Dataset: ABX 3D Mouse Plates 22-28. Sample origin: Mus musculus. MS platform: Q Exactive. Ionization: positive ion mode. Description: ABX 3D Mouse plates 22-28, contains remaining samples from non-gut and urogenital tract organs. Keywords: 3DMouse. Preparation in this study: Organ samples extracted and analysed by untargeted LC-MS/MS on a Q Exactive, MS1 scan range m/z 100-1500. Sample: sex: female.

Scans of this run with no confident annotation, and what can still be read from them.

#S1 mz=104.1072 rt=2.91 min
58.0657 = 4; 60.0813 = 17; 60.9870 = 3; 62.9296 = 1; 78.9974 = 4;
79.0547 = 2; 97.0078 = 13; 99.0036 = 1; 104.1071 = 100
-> Choline, C[N+](C)(C)CCO; C5H14NO, [M]+. No standard was run.

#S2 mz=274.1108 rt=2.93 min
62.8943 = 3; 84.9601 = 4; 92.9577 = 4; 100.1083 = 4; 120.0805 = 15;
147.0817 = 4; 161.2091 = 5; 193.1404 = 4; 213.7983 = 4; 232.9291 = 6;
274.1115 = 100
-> Tentative composition C12H20NO4S+. This ion alone may not settle the call.

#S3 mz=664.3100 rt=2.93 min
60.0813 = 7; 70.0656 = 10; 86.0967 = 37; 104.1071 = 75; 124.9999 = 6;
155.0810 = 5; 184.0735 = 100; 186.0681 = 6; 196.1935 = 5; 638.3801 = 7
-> Small ions: 104.1071 C5H14NO+, 86.0967 C5H12N+, 70.0656 C4H8N+, 60.0813 C3H10N+.

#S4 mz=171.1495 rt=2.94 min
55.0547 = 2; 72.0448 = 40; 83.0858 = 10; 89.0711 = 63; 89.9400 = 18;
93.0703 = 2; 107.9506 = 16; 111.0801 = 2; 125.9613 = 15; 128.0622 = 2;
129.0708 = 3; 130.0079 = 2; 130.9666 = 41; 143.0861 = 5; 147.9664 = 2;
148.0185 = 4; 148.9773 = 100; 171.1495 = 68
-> Tentative composition C9H19N2O+. Some main peaks are unassigned, so the spectrum may be mixed.

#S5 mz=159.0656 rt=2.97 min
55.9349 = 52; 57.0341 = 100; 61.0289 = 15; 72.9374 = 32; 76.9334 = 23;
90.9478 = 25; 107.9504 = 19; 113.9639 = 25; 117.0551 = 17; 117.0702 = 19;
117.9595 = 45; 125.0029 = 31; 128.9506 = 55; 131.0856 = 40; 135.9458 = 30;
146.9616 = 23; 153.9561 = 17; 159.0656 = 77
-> Tentative composition C7H11O4+. Some main peaks are unassigned, so the spectrum may be mixed.

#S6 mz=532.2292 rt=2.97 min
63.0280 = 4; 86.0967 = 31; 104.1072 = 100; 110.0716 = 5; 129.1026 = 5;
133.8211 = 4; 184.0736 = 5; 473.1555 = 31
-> Tentative formulas, best first: C26H34N3O9+, score 0.25. Precursor loses C3H9N to 473.1555. Small ions: 104.1072 C5H14NO+, 86.0967 C5H12N+.

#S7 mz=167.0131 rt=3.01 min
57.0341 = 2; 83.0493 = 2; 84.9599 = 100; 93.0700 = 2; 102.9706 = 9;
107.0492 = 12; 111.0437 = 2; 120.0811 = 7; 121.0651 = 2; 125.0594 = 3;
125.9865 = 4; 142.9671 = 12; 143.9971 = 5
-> Reads as calcium adduct ion (CaC5H7N2O2+).

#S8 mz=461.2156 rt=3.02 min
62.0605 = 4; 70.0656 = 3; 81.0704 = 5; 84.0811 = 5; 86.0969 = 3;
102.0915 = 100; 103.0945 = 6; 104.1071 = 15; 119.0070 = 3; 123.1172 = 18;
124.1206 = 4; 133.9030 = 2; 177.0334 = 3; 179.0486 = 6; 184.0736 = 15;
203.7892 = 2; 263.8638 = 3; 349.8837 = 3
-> Small ions: 123.1172 C9H15+, 104.1071 C5H14NO+, 102.0915 C5H12NO+, 84.0811 C5H10N+, 81.0704 C6H9+.

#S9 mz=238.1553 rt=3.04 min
55.9902 = 4; 56.9654 = 9; 84.9602 = 11; 107.0494 = 6 C7H7O+; 121.0653 = 9 C8H9O+;
122.8683 = 6; 136.0871 = 10 C7H10N3+; 161.0770 = 5; 179.1069 = 8 C11H15O2+; 182.0926 = 17 C8H12N3O2+;
192.1498 = 49 C11H18N3+; 238.1564 = 100 C12H20N3O2+ precursor
-> Ion C12H20N3O2+, likely [M+H]+ of C12H19N3O2; structure open.
Ranked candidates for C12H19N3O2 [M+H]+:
  Cc1cc(C)nc(N(CC(=O)O)CC(C)C)n1 0.17
  Cc1ncc(N(CC(=O)O)CC(C)C)nc1C 0.03
  none of these 0.80

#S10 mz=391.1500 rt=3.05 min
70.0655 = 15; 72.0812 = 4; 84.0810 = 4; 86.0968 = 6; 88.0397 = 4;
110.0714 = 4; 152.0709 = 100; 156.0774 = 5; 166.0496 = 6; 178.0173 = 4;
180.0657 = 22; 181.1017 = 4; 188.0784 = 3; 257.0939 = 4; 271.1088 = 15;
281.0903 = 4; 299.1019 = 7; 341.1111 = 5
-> Small ions: 152.0709 C8H10NO2+, 86.0968 C5H12N+, 70.0655 C4H8N+.

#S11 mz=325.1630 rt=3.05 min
116.9229 = 5; 163.0390 = 10 C9H7O3+; 307.1517 = 6 C15H24NaO5+; 325.1626 = 100 C15H26NaO6+ precursor
-> Tentative composition C15H26NaO6+.

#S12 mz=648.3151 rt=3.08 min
70.0656 = 8 C4H8N+; 72.0813 = 7 C4H10N+; 84.0809 = 5 C5H10N+; 86.0966 = 33 C5H12N+; 104.1072 = 81 C5H14NO+;
125.0000 = 6; 184.0739 = 100; 317.3953 = 5
-> Tentative composition C28H52NNaO12P+. This ion alone may not settle the call.

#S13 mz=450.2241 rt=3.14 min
50.0076 = 5; 55.9784 = 5; 70.0657 = 29 C4H8N+; 86.0966 = 39 C5H12N+; 90.0490 = 5;
95.9160 = 5; 104.1071 = 97 C5H14NO+; 105.1108 = 7; 140.0353 = 6 C6H6NO3+; 175.9946 = 7;
184.0736 = 100 C5H15NO4P+; 263.9472 = 6; 345.2577 = 6; 403.0215 = 6; 450.2206 = 13
-> Tentative composition C20H37NO8P+. A better scan would help confirm this.

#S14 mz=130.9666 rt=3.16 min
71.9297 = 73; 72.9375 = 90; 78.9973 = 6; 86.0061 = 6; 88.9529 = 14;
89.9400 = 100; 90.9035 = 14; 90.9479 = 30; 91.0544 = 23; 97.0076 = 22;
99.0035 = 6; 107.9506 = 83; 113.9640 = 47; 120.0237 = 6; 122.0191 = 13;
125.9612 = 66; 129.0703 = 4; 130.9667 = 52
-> Reads as iron adduct ion (FeC2H5NO2+).

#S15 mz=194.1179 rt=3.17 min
58.0657 = 19 C3H8N+; 93.0702 = 1; 105.0697 = 1; 107.0493 = 4 C7H7O+; 119.0853 = 1;
135.0442 = 64 C8H7O2+; 136.0475 = 2; 194.1178 = 100 C11H16NO2+ precursor
-> [M]+ of C11H16NO2; best candidate, uncertain: (4-carboxyphenyl)methyl-trimethylazanium, C[N+](C)(C)Cc1ccc(C(=O)O)cc1.
Ranked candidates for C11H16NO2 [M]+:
  (4-carboxyphenyl)methyl-trimethylazanium, C[N+](C)(C)Cc1ccc(C(=O)O)cc1 0.57
  (3-carboxyphenyl)methyl-trimethylazanium, C[N+](C)(C)Cc1cccc(C(=O)O)c1 0.06
  none of these 0.37
